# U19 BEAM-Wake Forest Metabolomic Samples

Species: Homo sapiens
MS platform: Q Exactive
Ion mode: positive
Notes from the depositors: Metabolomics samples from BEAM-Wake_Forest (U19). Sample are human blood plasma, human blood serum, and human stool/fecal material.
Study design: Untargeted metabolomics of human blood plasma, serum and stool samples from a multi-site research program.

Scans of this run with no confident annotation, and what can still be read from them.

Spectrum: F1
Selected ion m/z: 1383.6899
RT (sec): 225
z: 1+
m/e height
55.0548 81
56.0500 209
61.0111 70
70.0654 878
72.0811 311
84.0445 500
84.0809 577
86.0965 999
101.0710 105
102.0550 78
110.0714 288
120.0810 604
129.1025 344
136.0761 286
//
Low-mass fragments fit 136.0761 C8H10NO+, 129.1025 C6H13N2O+, 120.0810 C8H10N+, 110.0714 C5H8N3+, 102.0550 C4H8NO2+, 101.0710 C4H9N2O+, 86.0965 C5H12N+, 84.0809 C5H10N+, 84.0445 C4H6NO+, 72.0811 C4H10N+, 70.0654 C4H8N+, 56.0500 C3H6N+. No confident formula. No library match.

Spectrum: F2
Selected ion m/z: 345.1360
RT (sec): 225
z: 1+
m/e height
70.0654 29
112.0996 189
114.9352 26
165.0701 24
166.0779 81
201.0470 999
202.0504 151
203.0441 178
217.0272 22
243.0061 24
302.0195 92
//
[M+H]+ of C19H21ClN2O2, probably De(carboxymethoxy) cetirizine acetic acid, O=C(O)CN1CCN(C(c2ccccc2)c2ccc(Cl)cc2)CC1. Class: Benzene and substituted derivatives. A better scan would help confirm this. Confidence 0.71.
Structure candidates for C19H21ClN2O2 [M+H]+, most likely first: De(carboxymethoxy) cetirizine acetic acid, O=C(O)CN1CCN(C(c2ccccc2)c2ccc(Cl)cc2)CC1 (71%) | something else (29%)
Fragment ions: 201.0470 C13H10Cl+

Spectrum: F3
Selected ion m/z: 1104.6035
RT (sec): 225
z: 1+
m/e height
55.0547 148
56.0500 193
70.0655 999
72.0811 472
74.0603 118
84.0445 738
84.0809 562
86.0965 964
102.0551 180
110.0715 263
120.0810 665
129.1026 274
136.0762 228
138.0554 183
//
Low-mass fragments fit 138.0554 C7H8NO2+, 136.0762 C8H10NO+, 129.1026 C6H13N2O+, 120.0810 C8H10N+, 110.0715 C5H8N3+, 102.0551 C4H8NO2+, 86.0965 C5H12N+, 84.0809 C5H10N+, 84.0445 C4H6NO+, 74.0603 C3H8NO+, 72.0811 C4H10N+, 70.0655 C4H8N+, 56.0500 C3H6N+, 55.0547 C4H7+. No confident formula. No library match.

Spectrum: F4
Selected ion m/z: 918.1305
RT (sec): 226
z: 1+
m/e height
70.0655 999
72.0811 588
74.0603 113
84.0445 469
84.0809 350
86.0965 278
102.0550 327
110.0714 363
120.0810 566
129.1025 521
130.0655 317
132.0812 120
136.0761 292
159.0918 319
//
Low-mass fragments fit 159.0918 C10H11N2+, 136.0761 C8H10NO+, 132.0812 C9H10N+, 130.0655 C9H8N+, 129.1025 C6H13N2O+, 120.0810 C8H10N+, 110.0714 C5H8N3+, 102.0550 C4H8NO2+, 86.0965 C5H12N+, 84.0809 C5H10N+, 84.0445 C4H6NO+, 74.0603 C3H8NO+, 72.0811 C4H10N+, 70.0655 C4H8N+. No confident formula. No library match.

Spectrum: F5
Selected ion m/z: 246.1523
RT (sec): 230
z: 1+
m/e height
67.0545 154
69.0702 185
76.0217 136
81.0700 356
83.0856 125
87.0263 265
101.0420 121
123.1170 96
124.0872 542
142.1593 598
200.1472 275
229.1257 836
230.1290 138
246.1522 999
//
[M+H]+ of C12H23NO2S; best candidate, uncertain: 2-octyl-1,3-thiazolidine-4-carboxylic acid, CCCCCCCCC1NC(C(=O)O)CS1. Class: Carboxylic acids and derivatives. Confidence 0.67.
Structure candidates for C12H23NO2S [M+H]+, most likely first: 2-octyl-1,3-thiazolidine-4-carboxylic acid, CCCCCCCCC1NC(C(=O)O)CS1 (67%) | 2-heptyl-2-methyl-1,3-thiazolidine-4-carboxylic acid, CCCCCCCC1(C)NC(C(=O)O)CS1 (3%) | something else (30%)
Fragment ions: 67.0545 C5H7+ | 69.0702 C5H9+ | 76.0217 C2H6NS+ | 81.0700 C6H9+ | 83.0856 C6H11+ | 87.0263 C4H7S+ | 101.0420 C5H9S+ | 123.1170 C9H15+ | 142.1593 C9H20N+ | 200.1472 C11H22NS+ | 229.1257 C12H21O2S+ | 246.1522 C12H24NO2S+ precursor

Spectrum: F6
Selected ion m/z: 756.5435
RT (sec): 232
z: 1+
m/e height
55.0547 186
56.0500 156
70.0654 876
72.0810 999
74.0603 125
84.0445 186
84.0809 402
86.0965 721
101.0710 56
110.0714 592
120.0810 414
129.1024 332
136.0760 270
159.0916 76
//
Low-mass fragments fit 159.0916 C10H11N2+, 136.0760 C8H10NO+, 129.1024 C6H13N2O+, 120.0810 C8H10N+, 110.0714 C5H8N3+, 101.0710 C4H9N2O+, 86.0965 C5H12N+, 84.0809 C5H10N+, 84.0445 C4H6NO+, 74.0603 C3H8NO+, 72.0810 C4H10N+, 70.0654 C4H8N+, 56.0500 C3H6N+, 55.0547 C4H7+. No confident formula. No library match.

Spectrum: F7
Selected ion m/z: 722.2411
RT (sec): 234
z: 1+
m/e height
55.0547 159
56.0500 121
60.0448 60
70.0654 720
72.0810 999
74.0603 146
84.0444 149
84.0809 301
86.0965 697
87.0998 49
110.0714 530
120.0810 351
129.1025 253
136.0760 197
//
Low-mass fragments fit 136.0760 C8H10NO+, 129.1025 C6H13N2O+, 120.0810 C8H10N+, 110.0714 C5H8N3+, 86.0965 C5H12N+, 84.0809 C5H10N+, 84.0444 C4H6NO+, 74.0603 C3H8NO+, 72.0810 C4H10N+, 70.0654 C4H8N+, 60.0448 C2H6NO+, 56.0500 C3H6N+, 55.0547 C4H7+. No confident formula. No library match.

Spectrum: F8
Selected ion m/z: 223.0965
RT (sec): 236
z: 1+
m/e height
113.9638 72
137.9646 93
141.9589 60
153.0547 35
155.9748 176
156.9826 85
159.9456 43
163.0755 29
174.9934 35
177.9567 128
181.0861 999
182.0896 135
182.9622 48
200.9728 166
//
C12H15O4+; most likely C12H14O4 as [M+H]+. No structure assigned. Confidence 0.85.
Structure candidates, most likely first: CMPF, CCCc1oc(CCC(=O)O)c(C(=O)O)c1C as [M+H-H2O]+ (10%) | (5-hydroxy-4-methoxy-2-prop-1-enylphenyl) acetate, CC=Cc1cc(OC)c(O)cc1OC(C)=O as [M+H]+ (5%) | 6-hydroxy-7-methoxy-4,4-dimethyl-3H-chromen-2-one, COc1cc2c(cc1O)C(C)(C)CC(=O)O2 as [M+H]+ (3%) | 5,7-dimethoxy-4-methyl-3,4-dihydrochromen-2-one, COc1cc(OC)c2c(c1)OC(=O)CC2C as [M+H]+ (3%) | something else (79%)
Fragment ions: 181.0861 C10H13O3+

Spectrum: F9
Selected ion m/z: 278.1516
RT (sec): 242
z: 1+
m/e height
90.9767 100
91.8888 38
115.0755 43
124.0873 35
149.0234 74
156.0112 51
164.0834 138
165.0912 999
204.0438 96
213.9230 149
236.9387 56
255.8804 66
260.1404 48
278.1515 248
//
The ion is C17H21NNaO+. Another ion of the same compound would help confirm this. Much of the strong signal is not assigned to this ion.

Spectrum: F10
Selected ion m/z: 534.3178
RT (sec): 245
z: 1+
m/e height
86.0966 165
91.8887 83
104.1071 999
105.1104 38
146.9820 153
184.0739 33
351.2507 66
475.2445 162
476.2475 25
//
Tentatively the lipid LPC 16:0;O (C24H50NO8P, [M+Na]+). Confidence 0.96.
Fragment ions: 86.0966 C5H12N+ | 104.1071 C5H14NO+ | 146.9820 C2H5NaO4P+ | 351.2507 C19H36NaO4+ | 475.2445 C21H41NaO8P+

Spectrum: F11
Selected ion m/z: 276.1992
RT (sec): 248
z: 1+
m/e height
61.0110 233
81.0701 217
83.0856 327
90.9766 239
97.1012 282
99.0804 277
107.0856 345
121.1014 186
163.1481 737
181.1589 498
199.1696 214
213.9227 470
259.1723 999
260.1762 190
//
Tentative composition C14H30NO2S+. A better scan would help confirm this. Confidence 0.73.
Fragment ions: 61.0110 C2H5S+ | 81.0701 C6H9+ | 83.0856 C6H11+ | 97.1012 C7H13+ | 99.0804 C6H11O+ | 107.0856 C8H11+ | 121.1014 C9H13+ | 163.1481 C12H19+ | 181.1589 C12H21O+ | 199.1696 C12H23O2+ | 259.1723 C14H27O2S+

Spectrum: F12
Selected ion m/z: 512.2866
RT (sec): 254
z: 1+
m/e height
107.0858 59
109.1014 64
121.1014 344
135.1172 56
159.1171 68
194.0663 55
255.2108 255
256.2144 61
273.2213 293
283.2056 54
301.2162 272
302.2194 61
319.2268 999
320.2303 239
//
C26H42NO9+; most likely C26H38O9 as [M+NH4]+. No structure assigned. Confidence 0.88.
Fragment ions: 107.0858 C8H11+ | 109.1014 C8H13+ | 121.1014 C9H13+ | 135.1172 C10H15+ | 159.1171 C12H15+ | 194.0663 C6H12NO6+ | 255.2108 C19H27+ | 273.2213 C19H29O+ | 283.2056 C20H27O+ | 301.2162 C20H29O2+ | 319.2268 C20H31O3+

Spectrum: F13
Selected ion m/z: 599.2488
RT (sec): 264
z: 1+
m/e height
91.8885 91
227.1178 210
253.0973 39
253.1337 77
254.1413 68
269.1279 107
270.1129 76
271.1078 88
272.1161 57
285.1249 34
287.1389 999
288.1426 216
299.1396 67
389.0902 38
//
C33H35N4O7+; most likely C33H34N4O7 as [M+H]+. No structure assigned. Confidence 0.71.
Structure candidates for C33H34N4O7 [M+H]+, most likely first: C=CC1=C(C)C(=Cc2[nH]c(C(=O)c3[nH]c(C=C4NC(=O)C(C)=C4C=C)c(C)c3CCC(=O)O)c(CCC(=O)O)c2C)NC1=O (33%) | something else (67%)
Fragment ions: 227.1178 C14H15N2O+ | 253.1337 C16H17N2O+ | 269.1279 C16H17N2O2+ | 270.1129 C16H16NO3+ | 271.1078 C15H15N2O3+ | 287.1389 C16H19N2O3+ | 299.1396 C17H19N2O3+

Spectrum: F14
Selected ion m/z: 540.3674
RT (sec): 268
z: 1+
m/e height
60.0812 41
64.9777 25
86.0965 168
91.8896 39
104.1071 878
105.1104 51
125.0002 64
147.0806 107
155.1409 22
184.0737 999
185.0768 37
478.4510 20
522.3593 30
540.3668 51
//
C26H55NO8P+; most likely C26H54NO8P as [M+H]+. No structure assigned. Class: Glycerophospholipids. Confidence 0.93.
Fragment ions: 60.0812 C3H10N+ | 86.0965 C5H12N+ | 104.1071 C5H14NO+ | 125.0002 C2H6O4P+ | 147.0806 C10H11O+ | 184.0737 C5H15NO4P+ | 540.3668 C26H55NO8P+ precursor

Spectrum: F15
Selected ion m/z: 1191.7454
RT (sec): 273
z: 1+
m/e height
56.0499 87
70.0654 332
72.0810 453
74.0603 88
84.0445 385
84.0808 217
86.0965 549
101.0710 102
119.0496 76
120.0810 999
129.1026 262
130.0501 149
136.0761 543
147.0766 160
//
Low-mass fragments fit 147.0766 C5H11N2O3+, 136.0761 C8H10NO+, 130.0501 C5H8NO3+, 129.1026 C6H13N2O+, 120.0810 C8H10N+, 101.0710 C4H9N2O+, 86.0965 C5H12N+, 84.0808 C5H10N+, 84.0445 C4H6NO+, 74.0603 C3H8NO+, 72.0810 C4H10N+, 70.0654 C4H8N+, 56.0499 C3H6N+. No confident formula. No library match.

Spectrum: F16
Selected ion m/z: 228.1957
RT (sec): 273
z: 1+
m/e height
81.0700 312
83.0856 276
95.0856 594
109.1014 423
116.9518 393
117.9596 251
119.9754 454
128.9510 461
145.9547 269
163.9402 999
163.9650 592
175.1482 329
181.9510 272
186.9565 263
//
The ion is C13H26NO2+. A better scan would help confirm this. Much of the strong signal is not assigned to this ion.

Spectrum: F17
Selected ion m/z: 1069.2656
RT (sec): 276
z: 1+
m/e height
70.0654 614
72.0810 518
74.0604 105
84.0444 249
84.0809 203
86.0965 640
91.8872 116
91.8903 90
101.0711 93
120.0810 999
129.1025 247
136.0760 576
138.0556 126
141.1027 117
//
Low-mass fragments fit 141.1027 C7H13N2O+, 136.0760 C8H10NO+, 129.1025 C6H13N2O+, 120.0810 C8H10N+, 101.0711 C4H9N2O+, 86.0965 C5H12N+, 84.0809 C5H10N+, 84.0444 C4H6NO+, 74.0604 C3H8NO+, 72.0810 C4H10N+, 70.0654 C4H8N+. No confident formula. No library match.

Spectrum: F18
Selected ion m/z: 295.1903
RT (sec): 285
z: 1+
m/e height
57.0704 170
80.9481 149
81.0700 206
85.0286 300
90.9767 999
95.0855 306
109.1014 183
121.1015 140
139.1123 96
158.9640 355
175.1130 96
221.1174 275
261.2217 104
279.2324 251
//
The ion is C17H27O4+. A better scan would help confirm this. Much of the strong signal is not assigned to this ion.

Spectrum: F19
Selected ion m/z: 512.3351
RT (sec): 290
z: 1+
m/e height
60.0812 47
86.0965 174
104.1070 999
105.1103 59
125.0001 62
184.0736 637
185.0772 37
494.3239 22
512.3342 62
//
Tentatively the lipid LPC 16:0;O (C24H50NO8P, [M+H]+). Confidence 0.99.
Fragment ions: 60.0812 C3H10N+ | 86.0965 C5H12N+ | 104.1070 C5H14NO+ | 125.0001 C2H6O4P+ | 184.0736 C5H15NO4P+ | 512.3342 C24H51NO8P+ precursor

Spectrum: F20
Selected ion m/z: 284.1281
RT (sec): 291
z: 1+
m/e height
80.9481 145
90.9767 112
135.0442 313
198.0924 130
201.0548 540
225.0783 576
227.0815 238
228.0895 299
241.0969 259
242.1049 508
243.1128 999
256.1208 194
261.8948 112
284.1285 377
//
C17H18NO3+; most likely C17H17NO3 as [M+H]+. No structure assigned. Much of the strong signal is not assigned to this ion.

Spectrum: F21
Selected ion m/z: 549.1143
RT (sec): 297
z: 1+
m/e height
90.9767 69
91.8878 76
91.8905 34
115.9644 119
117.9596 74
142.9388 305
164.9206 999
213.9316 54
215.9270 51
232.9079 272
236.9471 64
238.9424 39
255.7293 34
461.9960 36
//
Likely inorganic or metal-containing ion. Confidence 0.80.

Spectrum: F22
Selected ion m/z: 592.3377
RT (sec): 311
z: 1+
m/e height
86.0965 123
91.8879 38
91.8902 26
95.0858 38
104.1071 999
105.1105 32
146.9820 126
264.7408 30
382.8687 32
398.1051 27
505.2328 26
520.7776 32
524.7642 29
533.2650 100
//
Likely the lipid LPC 22:5 (C30H52NO7P, [M+Na]+). Confidence 0.86.
Fragment ions: 86.0965 C5H12N+ | 104.1071 C5H14NO+ | 146.9820 C2H5NaO4P+ | 533.2650 C27H43NaO7P+

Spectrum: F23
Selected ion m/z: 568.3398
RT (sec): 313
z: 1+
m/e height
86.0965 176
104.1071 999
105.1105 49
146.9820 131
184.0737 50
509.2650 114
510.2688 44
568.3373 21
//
Tentatively the lipid LPC 20:3 (C28H52NO7P, [M+Na]+). Confidence 0.63.
Fragment ions: 86.0965 C5H12N+ | 104.1071 C5H14NO+ | 146.9820 C2H5NaO4P+ | 509.2650 C25H43NaO7P+ | 568.3373 C28H52NNaO7P+ precursor

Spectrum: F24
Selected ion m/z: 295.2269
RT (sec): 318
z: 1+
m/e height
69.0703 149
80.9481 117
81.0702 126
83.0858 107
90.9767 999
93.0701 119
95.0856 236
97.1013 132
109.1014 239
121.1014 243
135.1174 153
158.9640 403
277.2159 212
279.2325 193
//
C18H31O3+; most likely C18H30O3 as [M+H]+. No structure assigned. Confidence 0.76.
Fragment ions: 69.0703 C5H9+ | 81.0702 C6H9+ | 83.0858 C6H11+ | 93.0701 C7H9+ | 95.0856 C7H11+ | 97.1013 C7H13+ | 109.1014 C8H13+ | 121.1014 C9H13+ | 135.1174 C10H15+ | 277.2159 C18H29O2+

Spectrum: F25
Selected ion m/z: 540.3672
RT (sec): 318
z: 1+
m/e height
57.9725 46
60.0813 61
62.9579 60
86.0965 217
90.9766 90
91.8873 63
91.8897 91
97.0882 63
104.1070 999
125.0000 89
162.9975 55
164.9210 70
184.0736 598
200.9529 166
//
C26H55NO8P+; most likely C26H54NO8P as [M+H]+. No structure assigned. Class: Glycerophospholipids. Confidence 0.91.
Fragment ions: 60.0813 C3H10N+ | 86.0965 C5H12N+ | 104.1070 C5H14NO+ | 125.0000 C2H6O4P+ | 184.0736 C5H15NO4P+

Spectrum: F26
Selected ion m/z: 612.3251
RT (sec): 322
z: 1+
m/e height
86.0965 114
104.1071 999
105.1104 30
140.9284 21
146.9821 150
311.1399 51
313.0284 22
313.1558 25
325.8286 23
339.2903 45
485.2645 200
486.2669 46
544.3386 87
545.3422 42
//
Low-mass fragments fit 104.1071 C5H14NO+, 86.0965 C5H12N+. No confident formula. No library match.

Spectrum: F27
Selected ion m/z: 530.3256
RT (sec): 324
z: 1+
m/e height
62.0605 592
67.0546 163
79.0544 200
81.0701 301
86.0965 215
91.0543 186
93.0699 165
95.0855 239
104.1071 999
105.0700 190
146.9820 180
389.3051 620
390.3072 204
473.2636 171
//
Tentatively the lipid LPE 22:4 (C27H48NO7P, [M+H]+). Confidence 0.57.
Fragment ions: 62.0605 C2H8NO+ | 67.0546 C5H7+ | 79.0544 C6H7+ | 81.0701 C6H9+ | 86.0965 C5H12N+ | 91.0543 C7H7+ | 93.0699 C7H9+ | 95.0855 C7H11+ | 104.1071 C5H14NO+ | 105.0700 C8H9+ | 389.3051 C25H41O3+

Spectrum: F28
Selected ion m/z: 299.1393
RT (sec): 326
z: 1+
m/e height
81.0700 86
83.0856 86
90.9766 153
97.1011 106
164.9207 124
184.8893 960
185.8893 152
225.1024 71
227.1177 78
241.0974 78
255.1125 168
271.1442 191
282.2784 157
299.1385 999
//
Tentative composition C17H19N2O3+. This spectrum alone may not be enough to confirm it. Much of the strong signal is not assigned to this ion.

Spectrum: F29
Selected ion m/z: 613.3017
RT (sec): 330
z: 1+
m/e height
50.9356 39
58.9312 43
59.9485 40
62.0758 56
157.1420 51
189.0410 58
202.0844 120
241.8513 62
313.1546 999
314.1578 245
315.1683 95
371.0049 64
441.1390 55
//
C35H41N4O6+; most likely C35H40N4O6 as [M+H]+. No structure assigned. Class: Tetrapyrroles and derivatives. Confidence 0.80.
Structure candidates for C35H40N4O6 [M+H]+, most likely first: C=CC1=C(C)C(=Cc2[nH]c(Cc3[nH]c(C=C4NC(=O)C(C)=C4C=C)c(C)c3CCC(=O)OC)c(CCC(=O)OC)c2C)NC1=O (48%) | C=CC1=C(C)C(=O)NC1=Cc1[nH]c(Cc2[nH]c(C=C3NC(=O)C(C)=C3C=C)c(C)c2CC(C)C(=O)O)c(CC(C)C(=O)O)c1C (4%) | something else (48%)
Fragment ions: 189.0410 C8H5N4O2+ | 313.1546 C18H21N2O3+
